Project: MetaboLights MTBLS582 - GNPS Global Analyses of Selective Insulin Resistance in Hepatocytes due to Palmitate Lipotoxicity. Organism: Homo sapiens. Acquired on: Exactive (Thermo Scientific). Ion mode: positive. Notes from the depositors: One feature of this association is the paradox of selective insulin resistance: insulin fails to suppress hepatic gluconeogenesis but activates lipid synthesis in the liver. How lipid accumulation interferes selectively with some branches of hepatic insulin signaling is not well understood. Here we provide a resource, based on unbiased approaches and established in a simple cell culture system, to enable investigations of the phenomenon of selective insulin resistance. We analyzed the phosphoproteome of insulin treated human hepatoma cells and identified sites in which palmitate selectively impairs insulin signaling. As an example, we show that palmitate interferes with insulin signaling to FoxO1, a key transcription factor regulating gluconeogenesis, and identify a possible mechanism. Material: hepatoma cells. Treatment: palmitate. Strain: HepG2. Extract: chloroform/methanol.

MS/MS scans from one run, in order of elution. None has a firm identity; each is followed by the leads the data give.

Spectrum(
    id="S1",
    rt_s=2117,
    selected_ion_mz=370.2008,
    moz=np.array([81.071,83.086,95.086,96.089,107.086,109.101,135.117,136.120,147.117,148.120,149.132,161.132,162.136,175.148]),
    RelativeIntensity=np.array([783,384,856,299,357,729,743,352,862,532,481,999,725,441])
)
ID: By mass alone: 109.101 C8H13+, 95.086 C7H11+, 81.071 C6H9+.

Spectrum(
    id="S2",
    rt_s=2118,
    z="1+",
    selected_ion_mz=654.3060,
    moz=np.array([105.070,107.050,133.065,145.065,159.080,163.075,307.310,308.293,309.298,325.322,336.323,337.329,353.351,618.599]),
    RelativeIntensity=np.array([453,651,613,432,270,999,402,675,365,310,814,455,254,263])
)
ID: Ion C39H44NO8+, likely [M+NH4]+ of C39H40O8; structure open.

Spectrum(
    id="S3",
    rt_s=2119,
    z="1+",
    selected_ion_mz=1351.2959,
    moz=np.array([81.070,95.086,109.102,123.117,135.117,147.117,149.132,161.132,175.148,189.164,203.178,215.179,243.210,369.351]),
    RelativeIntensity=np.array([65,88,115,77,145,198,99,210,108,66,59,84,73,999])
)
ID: By mass alone: 147.117 C11H15+, 135.117 C10H15+, 109.102 C8H13+.

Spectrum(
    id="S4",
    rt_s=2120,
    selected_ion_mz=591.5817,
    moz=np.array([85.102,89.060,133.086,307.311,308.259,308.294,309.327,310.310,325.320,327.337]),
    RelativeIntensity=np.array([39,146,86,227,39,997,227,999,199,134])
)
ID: Best ion formula, uncertain: C38H75N2O2+. Another ion of the same compound would help confirm this.

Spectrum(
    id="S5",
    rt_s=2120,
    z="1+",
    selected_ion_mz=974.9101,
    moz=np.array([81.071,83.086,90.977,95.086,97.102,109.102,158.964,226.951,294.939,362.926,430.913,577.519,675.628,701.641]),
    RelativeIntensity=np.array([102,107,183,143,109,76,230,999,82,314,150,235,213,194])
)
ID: The ion is C62H120NO6+. Some main peaks are unassigned, so the spectrum may be mixed.

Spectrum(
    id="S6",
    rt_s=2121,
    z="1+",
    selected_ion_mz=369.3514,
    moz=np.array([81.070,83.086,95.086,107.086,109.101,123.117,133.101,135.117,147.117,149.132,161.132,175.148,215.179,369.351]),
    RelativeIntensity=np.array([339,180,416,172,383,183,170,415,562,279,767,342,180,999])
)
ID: Tentatively 5-beta-cholestan-3-beta,6-beta-diol, CC(C)CCCC(C)C1CCC2C3CC(O)C4CC(O)CCC4(C)C3CCC12C or a related isomer (C27H48O2, [M+H-2H2O]+). Likely class: Steroids and steroid derivatives. Confidence 0.68.
Candidates, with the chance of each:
  Cholesterol, CC(C)CCCC(C)C1CCC2C3CC=C4CC(O)CCC4(C)C3CCC12C as [M+H-H2O]+, p=0.30
  5-beta-cholestan-3-beta,6-beta-diol, CC(C)CCCC(C)C1CCC2C3CC(O)C4CC(O)CCC4(C)C3CCC12C as [M+H-2H2O]+, p=0.05
  other, p=0.65

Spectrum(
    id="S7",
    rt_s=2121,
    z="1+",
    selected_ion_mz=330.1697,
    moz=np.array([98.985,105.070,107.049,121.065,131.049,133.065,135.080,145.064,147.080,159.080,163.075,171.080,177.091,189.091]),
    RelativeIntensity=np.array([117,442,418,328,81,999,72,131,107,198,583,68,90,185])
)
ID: Tentatively c1cc(OCC2CO2)ccc1Cc1ccc(OCC2CO2)cc1 or a related isomer (C19H20O4, [M+NH4]+). Likely class: Benzene and substituted derivatives. Confidence 0.57.
Candidates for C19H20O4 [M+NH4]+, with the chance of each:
  c1cc(OCC2CO2)ccc1Cc1ccc(OCC2CO2)cc1, p=0.18
  c1ccc(OCC2CO2)c(Cc2ccccc2OCC2CO2)c1, p=0.12
  c1ccc(OCC2CO2)c(Cc2ccc(OCC3CO3)cc2)c1, p=0.07
  other, p=0.63

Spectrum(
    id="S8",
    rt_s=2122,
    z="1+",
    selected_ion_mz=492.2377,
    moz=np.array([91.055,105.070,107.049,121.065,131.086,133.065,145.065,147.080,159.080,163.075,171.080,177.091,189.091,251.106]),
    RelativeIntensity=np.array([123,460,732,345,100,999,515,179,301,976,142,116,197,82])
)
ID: Ion C29H34NO6+, likely [M+NH4]+ of C29H30O6; structure open. Confidence 0.98.
Candidates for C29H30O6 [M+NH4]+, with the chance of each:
  c1ccc(OCC2CO2)c(Cc2cccc(Cc3ccccc3OCC3CO3)c2OCC2CO2)c1, p=0.09
  CC(c1ccc(OCC2CO2)cc1)(c1ccc(OCC2CO2)cc1)c1ccc(OCC2CO2)cc1, p=0.06
  c1cc(OCC2CO2)ccc1Cc1ccc(Cc2ccc(OCC3CO3)cc2)c(OCC2CO2)c1, p=0.04
  other, p=0.81

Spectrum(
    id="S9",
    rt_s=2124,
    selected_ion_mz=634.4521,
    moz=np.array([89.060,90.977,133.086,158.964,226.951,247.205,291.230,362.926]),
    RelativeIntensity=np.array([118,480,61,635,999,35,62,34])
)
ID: The ion is C33H64NO10+. Some main peaks are unassigned, so the spectrum may be mixed.

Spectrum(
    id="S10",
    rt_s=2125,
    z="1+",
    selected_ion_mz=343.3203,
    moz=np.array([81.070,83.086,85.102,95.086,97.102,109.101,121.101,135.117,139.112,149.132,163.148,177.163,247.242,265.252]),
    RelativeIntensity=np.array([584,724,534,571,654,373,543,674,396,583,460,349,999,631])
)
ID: Ion C21H43O3+, likely [M+H]+ of C21H42O3; structure open. Likely class: Fatty Acyls. Confidence 0.99.

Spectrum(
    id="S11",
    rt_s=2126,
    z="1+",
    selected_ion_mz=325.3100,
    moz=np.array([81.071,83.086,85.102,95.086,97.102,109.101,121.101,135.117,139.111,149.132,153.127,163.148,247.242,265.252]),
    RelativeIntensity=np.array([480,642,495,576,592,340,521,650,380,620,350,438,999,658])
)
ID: By mass alone: 97.102 C7H13+, 95.086 C7H11+, 83.086 C6H11+.

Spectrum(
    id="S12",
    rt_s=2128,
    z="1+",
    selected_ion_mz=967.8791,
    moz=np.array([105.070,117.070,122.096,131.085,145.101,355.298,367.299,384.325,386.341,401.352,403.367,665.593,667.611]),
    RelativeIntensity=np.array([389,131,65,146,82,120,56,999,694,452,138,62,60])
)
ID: By mass alone: 131.085 C10H11+, 117.070 C9H9+, 105.070 C8H9+.

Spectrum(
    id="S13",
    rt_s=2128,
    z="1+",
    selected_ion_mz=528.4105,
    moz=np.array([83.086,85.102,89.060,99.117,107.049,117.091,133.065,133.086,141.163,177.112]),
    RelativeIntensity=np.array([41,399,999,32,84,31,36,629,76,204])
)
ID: Tentatively CCCCCCCCCCOCCOCCOCCOCCOCCOCCOCCOCCO or a related isomer (C26H54O9, [M+NH4]+). Likely class: Organooxygen compounds. Confidence 0.52.
Candidates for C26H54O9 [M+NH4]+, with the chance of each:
  CCCCCCCCCCOCCOCCOCCOCCOCCOCCOCCOCCO, p=0.47
  CC(C)CCCCCCCOCCOCCOCCOCCOCCOCCOCCOCCO, p=0.08
  CCCCCC(CCC)COCCOCCOCCOCCOCCOCCOCCOCCO, p=0.04
  other, p=0.41

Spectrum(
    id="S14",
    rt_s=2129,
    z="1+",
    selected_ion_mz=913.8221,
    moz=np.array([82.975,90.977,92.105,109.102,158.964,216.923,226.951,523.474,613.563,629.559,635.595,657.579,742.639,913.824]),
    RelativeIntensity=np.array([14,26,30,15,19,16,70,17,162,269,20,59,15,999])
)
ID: Best ion formula, uncertain: C57H110NaO6+. Another ion of the same compound would help confirm this.

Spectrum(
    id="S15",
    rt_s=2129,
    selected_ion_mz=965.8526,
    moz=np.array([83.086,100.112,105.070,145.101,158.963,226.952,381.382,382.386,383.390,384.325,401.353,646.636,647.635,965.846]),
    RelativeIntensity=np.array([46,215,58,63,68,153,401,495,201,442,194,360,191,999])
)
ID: By mass alone: 105.070 C8H9+, 100.112 C6H14N+, 83.086 C6H11+.
